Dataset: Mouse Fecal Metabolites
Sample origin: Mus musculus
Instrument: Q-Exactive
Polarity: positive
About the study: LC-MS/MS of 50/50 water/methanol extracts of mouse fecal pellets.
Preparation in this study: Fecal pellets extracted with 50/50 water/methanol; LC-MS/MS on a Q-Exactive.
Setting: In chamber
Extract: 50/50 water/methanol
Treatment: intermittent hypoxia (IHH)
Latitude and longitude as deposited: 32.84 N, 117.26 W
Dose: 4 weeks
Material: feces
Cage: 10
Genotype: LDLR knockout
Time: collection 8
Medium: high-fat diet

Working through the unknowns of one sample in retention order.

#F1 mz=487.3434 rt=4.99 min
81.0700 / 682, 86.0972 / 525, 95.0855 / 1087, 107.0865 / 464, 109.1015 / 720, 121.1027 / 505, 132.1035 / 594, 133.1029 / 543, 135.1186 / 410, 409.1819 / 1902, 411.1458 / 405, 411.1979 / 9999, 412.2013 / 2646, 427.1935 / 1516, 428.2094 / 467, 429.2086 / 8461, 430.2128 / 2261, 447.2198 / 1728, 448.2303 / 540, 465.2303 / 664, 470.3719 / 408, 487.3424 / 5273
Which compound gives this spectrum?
Best ion formula, uncertain: C30H47O5+. A better scan would help confirm this. Some main peaks are unassigned, so the spectrum may be mixed.

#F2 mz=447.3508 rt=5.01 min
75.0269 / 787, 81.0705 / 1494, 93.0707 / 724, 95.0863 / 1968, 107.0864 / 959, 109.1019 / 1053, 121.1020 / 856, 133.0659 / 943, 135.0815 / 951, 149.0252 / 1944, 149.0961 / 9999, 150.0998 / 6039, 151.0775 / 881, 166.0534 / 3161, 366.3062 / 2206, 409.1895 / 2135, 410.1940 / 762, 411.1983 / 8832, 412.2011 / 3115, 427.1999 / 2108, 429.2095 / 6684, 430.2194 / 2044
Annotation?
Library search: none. No confident formula. Fragments with one fitting formula: 135.0815 C9H11O+, 121.1020 C9H13+, 109.1019 C8H13+, 107.0864 C8H11+, 95.0863 C7H11+, 93.0707 C7H9+, 81.0705 C6H9+.

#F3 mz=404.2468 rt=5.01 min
67.0550 / 1498 C5H7+, 69.0705 / 664 C5H9+, 81.0699 / 3044 C6H9+, 83.0860 / 695 C6H11+, 93.0706 / 1177 C7H9+, 95.0856 / 3986 C7H11+, 97.1018 / 674 C7H13+, 107.0868 / 1306, 109.1011 / 2302 C8H13+, 121.1027 / 2051, 126.0219 / 4794 C2H8NO3S+, 135.1186 / 1573, 149.0975 / 661, 173.0979 / 684, 179.0722 / 1163, 279.2312 / 9999 C18H31O2+ (C2H7NO3S lost), 280.2354 / 2568, 311.1632 / 7182, 312.1713 / 1764, 357.2848 / 1222, 369.2832 / 1150, 386.7808 / 1204
Best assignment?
Tentatively the lipid FA 18:2;O amide of taurine (C20H37NO5S, [M+H]+).

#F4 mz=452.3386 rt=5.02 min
60.0448 / 1759, 61.0400 / 801, 81.0700 / 836 C6H9+, 95.0855 / 742 C7H11+, 104.1069 / 1691, 109.1011 / 529 C8H13+, 121.1012 / 663 C9H13+, 135.1169 / 887 C10H15+, 147.1167 / 624 C11H15+, 149.1325 / 731 C11H17+, 161.1323 / 712 C12H17+, 175.1481 / 695 C13H19+, 195.1381 / 661 C12H19O2+, 215.1794 / 1124 C16H23+, 221.1533 / 688 C14H21O2+, 229.1947 / 518 C17H25+, 243.2102 / 610 C18H27+, 247.1687 / 592 C16H23O2+, 321.2568 / 629 C24H33+ (C2H13NO5 lost), 339.2678 / 1307 C24H35O+ (C2H11NO4 lost), 357.2785 / 9999 C24H37O2+ (C2H9NO3 lost), 358.2818 / 3003
Best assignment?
[M+NH4]+ of C26H42O5; a weak lead is CC(=O)OC1CCC2(C)C(CCC3C2CC(O)C2(C)C(C(C)CCC(=O)O)CCC32)C1 or something close to it. Likely class: Steroids and steroid derivatives.
Ranked candidates for C26H42O5 [M+NH4]+: CC(=O)OC1CC2CC(O)CCC2(C)C2CCC3(C)C(C(C)CCC(=O)O)CCC3C12 0.11; CC(=O)OC1CCC2(C)C(CCC3C2CC(O)C2(C)C(C(C)CCC(=O)O)CCC32)C1 0.10; CC(=O)OC1CCC2(C)C(C1)CC(O)C1C2CCC2(C)C(C(C)CCC(=O)O)CCC12 0.09; CC(=O)OC1CC2C(CCC3CC(O)CCC32C)C2CCC(C(C)CCC(=O)O)C12C 0.05; something else 0.65

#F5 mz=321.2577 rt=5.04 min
81.0700 / 833 C6H9+, 93.0698 / 576 C7H9+, 95.0855 / 1223 C7H11+, 105.0698 / 1368 C8H9+, 107.0855 / 924 C8H11+, 109.1013 / 737 C8H13+, 119.0855 / 567 C9H11+, 121.1013 / 884 C9H13+, 131.0857 / 958 C10H11+ (C14H22 lost), 135.1169 / 531 C10H15+ (C14H18 lost), 145.1012 / 756 C11H13+ (C13H20 lost), 157.1009 / 653 C12H13+ (C12H20 lost), 159.1168 / 1080 C12H15+ (C12H18 lost), 161.1323 / 599 C12H17+ (C12H16 lost), 173.1325 / 604 C13H17+ (C11H16 lost), 203.1794 / 634 C15H23+ (C9H10 lost), 211.1479 / 535 C16H19+ (C8H14 lost), 213.1642 / 554 C16H21+ (C8H12 lost), 225.1634 / 731 C17H21+ (C7H12 lost), 265.1950 / 705 C20H25+ (C4H8 lost), 279.2101 / 592 C21H27+ (C3H6 lost), 321.2570 / 9999 C24H33+ precursor
What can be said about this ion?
Best ion formula, uncertain: C24H33+.

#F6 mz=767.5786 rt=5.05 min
81.0699 / 597 C6H9+, 95.0854 / 512 C7H11+, 109.1012 / 525 C8H13+, 121.1012 / 494 C9H13+, 135.1169 / 834 C10H15+, 147.1170 / 485 C11H15+, 149.1325 / 534 C11H17+, 161.1323 / 558 C12H17+, 175.1481 / 559 C13H19+, 189.1640 / 470 C14H21+, 195.1382 / 613 C12H19O2+, 201.1641 / 402 C15H21+, 215.1792 / 988 C16H23+, 221.1535 / 655 C14H21O2+, 229.1949 / 466 C17H25+, 243.2104 / 570 C18H27+, 247.1687 / 523 C16H23O2+, 275.1995 / 428 C18H27O2+, 321.2570 / 623 C24H33+, 339.2678 / 1391 C24H35O+, 357.2785 / 9999 C24H37O2+, 358.2818 / 2741
What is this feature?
[M+H]+ of C48H78O7; a weak lead is CC(CCC(=O)OC1CCC2(C)C(CCC3C2CC(O)C2(C)C(C(C)CCC(=O)O)CCC32)C1)C1CCC2C3CCC4CC(O)CCC4(C)C3CC(O)C12C or something close to it. Likely class: Steroids and steroid derivatives.

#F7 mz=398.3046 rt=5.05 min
81.0686 / 2754, 95.0840 / 2995, 107.0840 / 2423, 109.0997 / 2059, 121.1011 / 1991 C9H13+, 133.0609 / 2326, 135.1169 / 2798 C10H15+, 147.1169 / 2387 C11H15+, 149.1324 / 1827 C11H17+, 161.1324 / 2627 C12H17+, 175.1481 / 2392 C13H19+, 189.1637 / 2132 C14H21+, 195.1381 / 1880 C12H19O2+, 201.1640 / 1794 C15H21+ (C11H19NO2 lost), 203.1793 / 1825 C15H23+ (C11H17NO2 lost), 215.1792 / 3195 C16H23+ (C10H17NO2 lost), 229.1947 / 2231 C17H25+ (C9H15NO2 lost), 243.2103 / 1971 C18H27+ (C8H13NO2 lost), 321.2567 / 1867 C24H33+ (C2H7NO2 lost), 339.2679 / 3357 C24H35O+ (C2H5NO lost), 357.2784 / 9999 C24H37O2+ (C2H3N lost), 358.2817 / 3154
Annotation?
Best ion formula, uncertain: C26H40NO2+.
Ranked candidates for C26H43NO4 [M+H-2H2O]+: CC(=O)NC1CC2CC(O)CCC2(C)C2CCC3(C)C(C(C)CCC(=O)O)CCC3C12 0.10; CC(=O)NC1CCC2(C)C(C1)CC(O)C1C2CCC2(C)C(C(C)CCC(=O)O)CCC12 (in silico) 0.07; something else 0.83

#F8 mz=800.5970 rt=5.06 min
135.1169 / 514 C10H15+, 161.1321 / 522 C12H17+, 175.1481 / 467 C13H19+, 195.1382 / 529 C12H19O2+, 215.1794 / 697 C16H23+, 221.1531 / 475 C14H21O2+, 247.1690 / 473 C16H23O2+, 319.2411 / 457 C24H31+, 337.2519 / 1993 C24H33O+, 338.2553 / 573, 339.2678 / 1241 C24H35O+, 355.2627 / 6347 C24H35O2+, 356.2661 / 1758, 357.2783 / 9999 C24H37O2+, 358.2816 / 622, 373.2733 / 4563 C24H37O3+, 374.2769 / 1201, 375.2886 / 712 C24H39O3+, 391.2831 / 456 C24H39O4+, 408.3107 / 3047 C24H42NO4+, 409.3138 / 910, 410.3247 / 544 C24H44NO4+
What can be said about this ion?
Best ion formula, uncertain: C48H82NO8+. This ion alone may not settle the call.
